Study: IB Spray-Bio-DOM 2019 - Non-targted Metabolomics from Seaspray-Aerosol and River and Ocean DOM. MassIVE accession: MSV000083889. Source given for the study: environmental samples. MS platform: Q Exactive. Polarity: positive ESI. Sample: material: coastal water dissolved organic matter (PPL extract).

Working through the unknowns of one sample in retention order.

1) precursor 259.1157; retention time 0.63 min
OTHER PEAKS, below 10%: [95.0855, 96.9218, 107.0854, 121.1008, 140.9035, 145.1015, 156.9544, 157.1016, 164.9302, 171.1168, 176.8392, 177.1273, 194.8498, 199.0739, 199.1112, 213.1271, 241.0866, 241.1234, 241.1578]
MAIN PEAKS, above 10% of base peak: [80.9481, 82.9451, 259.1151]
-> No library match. Formula: undetermined. By mass alone: 171.1168 C13H15+, 157.1016 C12H13+, 145.1015 C11H13+, 107.0854 C8H11+, 95.0855 C7H11+.

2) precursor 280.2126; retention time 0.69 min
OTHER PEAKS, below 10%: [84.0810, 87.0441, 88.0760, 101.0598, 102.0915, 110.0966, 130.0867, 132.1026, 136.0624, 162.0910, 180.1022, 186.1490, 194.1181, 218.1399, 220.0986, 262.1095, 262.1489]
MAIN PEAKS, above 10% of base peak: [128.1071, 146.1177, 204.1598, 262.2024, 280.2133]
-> Ion C13H30NO5+, likely [M+H]+ of C13H29NO5; structure open. Confidence 0.90.
Fragment ions: 84.0810 C5H10N+ | 87.0441 C4H7O2+ | 88.0760 C4H10NO+ | 101.0598 C5H9O2+ | 102.0915 C5H12NO+ | 110.0966 C7H12N+ | 128.1071 C7H14NO+ | 130.0867 C6H12NO2+ | 146.1177 C7H16NO2+ | 186.1490 C10H20NO2+ loss of C3H10O3 | 204.1598 C10H22NO3+ loss of C3H8O2 | 218.1399 C10H20NO4+ loss of C3H10O | 262.2024 C13H28NO4+ loss of H2O | 280.2133 C13H30NO5+ (precursor)

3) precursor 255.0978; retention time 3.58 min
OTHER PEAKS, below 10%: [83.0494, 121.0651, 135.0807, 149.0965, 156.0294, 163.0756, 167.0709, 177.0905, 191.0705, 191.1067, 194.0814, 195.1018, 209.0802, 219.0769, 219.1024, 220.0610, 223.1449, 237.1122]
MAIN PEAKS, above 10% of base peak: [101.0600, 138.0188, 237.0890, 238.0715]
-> Ion formula probably C11H15N2O5+. This spectrum alone may not be enough to confirm it. Confidence 0.59.
Fragment ions: 83.0494 C5H7O+ | 101.0600 C5H9O2+ | 121.0651 C8H9O+ | 135.0807 C9H11O+ | 138.0188 C6H4NO3+ | 149.0965 C10H13O+ | 156.0294 C6H6NO4+ loss of C5H9NO | 163.0756 C10H11O2+ loss of CH4N2O3 | 167.0709 C9H11O3+ loss of C2H4N2O2 | 194.0814 C10H12NO3+ loss of CH3NO2 | 219.0769 C11H11N2O3+ loss of 2 H2O | 220.0610 C11H10NO4+ loss of H2O + NH3 | 238.0715 C11H12NO5+ loss of NH3

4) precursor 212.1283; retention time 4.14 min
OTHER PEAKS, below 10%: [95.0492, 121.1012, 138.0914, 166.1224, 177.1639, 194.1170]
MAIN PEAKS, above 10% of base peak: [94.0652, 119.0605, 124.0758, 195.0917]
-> Ion formula C11H18NO3+; adduct and structure open.

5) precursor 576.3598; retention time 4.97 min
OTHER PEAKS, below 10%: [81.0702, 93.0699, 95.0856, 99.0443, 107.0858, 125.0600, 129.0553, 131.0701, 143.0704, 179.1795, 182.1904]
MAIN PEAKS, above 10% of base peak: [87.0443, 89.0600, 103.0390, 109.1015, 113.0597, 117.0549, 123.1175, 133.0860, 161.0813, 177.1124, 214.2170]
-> Ion formula probably C25H54NO13+. This spectrum alone may not be enough to confirm it. Confidence 0.73.
Fragment ions: 81.0702 C6H9+ | 87.0443 C4H7O2+ | 89.0600 C4H9O2+ | 93.0699 C7H9+ | 95.0856 C7H11+ | 99.0443 C5H7O2+ | 103.0390 C4H7O3+ | 107.0858 C8H11+ | 109.1015 C8H13+ | 113.0597 C6H9O2+ | 117.0549 C5H9O3+ | 123.1175 C9H15+ | 125.0600 C7H9O2+ | 129.0553 C6H9O3+ | 131.0701 C6H11O3+ | 133.0860 C6H13O3+ | 143.0704 C7H11O3+ | 161.0813 C7H13O4+ | 177.1124 C8H17O4+ | 179.1795 C13H23+ | 182.1904 C12H24N+ | 214.2170 C13H28NO+

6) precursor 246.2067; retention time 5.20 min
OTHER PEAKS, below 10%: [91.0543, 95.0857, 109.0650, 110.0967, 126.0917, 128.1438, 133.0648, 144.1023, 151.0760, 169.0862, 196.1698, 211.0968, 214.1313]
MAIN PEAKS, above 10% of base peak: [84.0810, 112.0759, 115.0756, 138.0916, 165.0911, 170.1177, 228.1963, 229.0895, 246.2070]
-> Ion formula probably C13H28NO3+. Confidence 0.84.
Fragment ions: 84.0810 C5H10N+ | 91.0543 C7H7+ | 95.0857 C7H11+ | 109.0650 C7H9O+ | 110.0967 C7H12N+ | 112.0759 C6H10NO+ | 115.0756 C6H11O2+ | 126.0917 C7H12NO+ | 128.1438 C8H18N+ | 144.1023 C7H14NO2+ | 196.1698 C12H22NO+ loss of CH6O2 | 228.1963 C13H26NO2+ loss of H2O | 246.2070 C13H28NO3+ (precursor)

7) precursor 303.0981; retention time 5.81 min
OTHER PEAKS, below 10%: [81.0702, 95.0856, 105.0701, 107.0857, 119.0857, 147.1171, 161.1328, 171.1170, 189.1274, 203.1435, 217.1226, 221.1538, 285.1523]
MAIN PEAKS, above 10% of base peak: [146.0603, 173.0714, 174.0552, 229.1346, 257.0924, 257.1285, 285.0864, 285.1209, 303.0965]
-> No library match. Formula: undetermined. Precursor loses CH2O2 to 257.0924, C5H7NO3 to 174.0552. By mass alone: 161.1328 C12H17+.

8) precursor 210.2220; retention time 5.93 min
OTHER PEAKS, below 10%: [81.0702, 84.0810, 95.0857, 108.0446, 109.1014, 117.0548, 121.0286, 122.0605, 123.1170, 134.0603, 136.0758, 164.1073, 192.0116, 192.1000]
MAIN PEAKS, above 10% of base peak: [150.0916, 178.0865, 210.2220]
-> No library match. Formula: undetermined. By mass alone: 95.0857 C7H11+.

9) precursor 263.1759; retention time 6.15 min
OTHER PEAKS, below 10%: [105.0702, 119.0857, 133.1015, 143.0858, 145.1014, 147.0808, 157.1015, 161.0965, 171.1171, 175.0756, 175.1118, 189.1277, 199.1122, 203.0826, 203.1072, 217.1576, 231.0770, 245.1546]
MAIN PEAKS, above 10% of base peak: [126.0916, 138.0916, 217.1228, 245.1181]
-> Ion formula probably C15H23N2O2+. This spectrum alone may not be enough to confirm it. Confidence 0.70.
Fragment ions: 105.0702 C8H9+ | 119.0857 C9H11+ | 126.0916 C7H12NO+ | 133.1015 C10H13+ | 138.0916 C8H12NO+ | 143.0858 C11H11+ | 145.1014 C11H13+ | 147.0808 C10H11O+ | 157.1015 C12H13+ | 161.0965 C11H13O+ | 171.1171 C13H15+ loss of C2H8N2O2 | 175.0756 C11H11O2+ loss of C4H12N2 | 175.1118 C12H15O+ loss of C3H8N2O | 189.1277 C13H17O+ loss of C2H6N2O | 199.1122 C14H15O+ loss of CH8N2O | 203.1072 C13H15O2+ loss of C2H8N2 | 217.1228 C14H17O2+ loss of CH6N2

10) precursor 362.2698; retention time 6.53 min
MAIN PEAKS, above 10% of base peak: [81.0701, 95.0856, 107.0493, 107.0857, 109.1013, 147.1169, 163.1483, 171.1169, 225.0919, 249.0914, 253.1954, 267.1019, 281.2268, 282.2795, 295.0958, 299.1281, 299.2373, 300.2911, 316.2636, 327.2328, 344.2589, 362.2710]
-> Ion formula C22H36NO3+; adduct and structure open. Confidence 0.99.
Fragment ions: 81.0701 C6H9+ | 95.0856 C7H11+ | 107.0493 C7H7O+ | 107.0857 C8H11+ | 109.1013 C8H13+ | 147.1169 C11H15+ | 163.1483 C12H19+ | 171.1169 C13H15+ | 253.1954 C19H25+ | 281.2268 C21H29+ loss of CH7NO3 | 299.2373 C21H31O+ loss of CH5NO2 | 316.2636 C21H34NO+ loss of CH2O2 | 327.2328 C22H31O2+ loss of H2O + NH3 | 344.2589 C22H34NO2+ loss of H2O | 362.2710 C22H36NO3+ (precursor)

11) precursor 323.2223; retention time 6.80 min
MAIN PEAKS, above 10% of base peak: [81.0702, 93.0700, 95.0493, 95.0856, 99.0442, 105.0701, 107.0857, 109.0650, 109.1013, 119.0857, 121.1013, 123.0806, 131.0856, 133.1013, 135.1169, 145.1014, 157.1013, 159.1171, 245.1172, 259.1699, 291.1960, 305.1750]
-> Ion C19H31O4+, likely [M+H]+ of C19H30O4; structure open. Confidence 0.83.
Fragment ions: 81.0702 C6H9+ | 93.0700 C7H9+ | 95.0493 C6H7O+ | 95.0856 C7H11+ | 99.0442 C5H7O2+ | 105.0701 C8H9+ | 107.0857 C8H11+ | 109.0650 C7H9O+ | 109.1013 C8H13+ | 119.0857 C9H11+ | 121.1013 C9H13+ | 123.0806 C8H11O+ | 131.0856 C10H11+ | 133.1013 C10H13+ | 135.1169 C10H15+ | 145.1014 C11H13+ | 157.1013 C12H13+ | 159.1171 C12H15+ | 259.1699 C17H23O2+ loss of C2H8O2 | 291.1960 C18H27O3+ loss of CH4O

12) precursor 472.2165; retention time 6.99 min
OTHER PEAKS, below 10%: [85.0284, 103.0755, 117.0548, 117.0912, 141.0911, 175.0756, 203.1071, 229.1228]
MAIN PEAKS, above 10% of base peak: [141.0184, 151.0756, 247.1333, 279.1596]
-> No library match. Tentative formulas, best first: C26H34NO5S+ (92% of fragment height). By mass alone: 151.0756 C9H11O2+, 141.0184 C6H5O4+, 117.0912 C6H13O2+, 103.0755 C5H11O2+.

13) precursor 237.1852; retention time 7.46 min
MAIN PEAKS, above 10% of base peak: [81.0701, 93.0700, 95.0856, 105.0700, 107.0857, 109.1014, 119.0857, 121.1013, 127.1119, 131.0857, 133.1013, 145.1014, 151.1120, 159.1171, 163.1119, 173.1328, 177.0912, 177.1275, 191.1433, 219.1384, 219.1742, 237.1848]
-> Ion C15H25O2+, likely [M+H]+ of C15H24O2; structure open. Confidence 0.75.
Fragment ions: 81.0701 C6H9+ | 93.0700 C7H9+ | 95.0856 C7H11+ | 105.0700 C8H9+ | 107.0857 C8H11+ | 109.1014 C8H13+ | 119.0857 C9H11+ | 121.1013 C9H13+ | 127.1119 C8H15O+ | 133.1013 C10H13+ | 151.1120 C10H15O+ loss of C5H10O | 159.1171 C12H15+ loss of C3H10O2 | 163.1119 C11H15O+ loss of C4H10O | 173.1328 C13H17+ loss of C2H8O2 | 177.1275 C12H17O+ loss of C3H8O | 191.1433 C13H19O+ loss of C2H6O | 219.1742 C15H23O+ loss of H2O | 237.1848 C15H25O2+ (precursor)

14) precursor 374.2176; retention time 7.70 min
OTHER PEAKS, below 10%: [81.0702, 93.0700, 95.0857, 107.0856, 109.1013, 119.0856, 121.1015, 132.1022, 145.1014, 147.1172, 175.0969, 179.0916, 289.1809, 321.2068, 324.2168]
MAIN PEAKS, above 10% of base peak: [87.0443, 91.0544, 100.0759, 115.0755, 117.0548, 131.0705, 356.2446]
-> Ion formula C18H32NO7+; adduct and structure open. A better scan would help confirm this. Confidence 0.93.
Fragment ions: 81.0702 C6H9+ | 87.0443 C4H7O2+ | 91.0544 C7H7+ | 93.0700 C7H9+ | 95.0857 C7H11+ | 107.0856 C8H11+ | 109.1013 C8H13+ | 115.0755 C6H11O2+ | 117.0548 C5H9O3+ | 119.0856 C9H11+ | 121.1015 C9H13+ | 131.0705 C6H11O3+ | 145.1014 C11H13+ | 147.1172 C11H15+ | 175.0969 C8H15O4+ | 179.0916 C7H15O5+

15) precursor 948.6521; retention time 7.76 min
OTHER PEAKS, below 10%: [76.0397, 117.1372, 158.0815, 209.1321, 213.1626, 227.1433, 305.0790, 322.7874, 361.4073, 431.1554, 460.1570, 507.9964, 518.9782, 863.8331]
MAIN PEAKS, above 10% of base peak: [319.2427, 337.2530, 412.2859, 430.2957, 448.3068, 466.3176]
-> Tentatively glycocholic acid, CC(CCC(=O)NCC(=O)O)C1CCC2C3C(O)CC4CC(O)CCC4(C)C3CC(O)C12C (C26H43NO6, [2M+NH4]+). Class: Steroids and steroid derivatives. This ion alone may not settle the call. Confidence 0.67.
Fragment ions: 76.0397 C2H6NO2+ | 158.0815 C7H12NO3+ | 209.1321 C16H17+ | 227.1433 C16H19O+ | 319.2427 C24H31+ | 337.2530 C24H33O+ | 412.2859 C26H38NO3+ | 430.2957 C26H40NO4+ | 448.3068 C26H42NO5+ | 460.1570 C18H26N3O11+ | 466.3176 C26H44NO6+
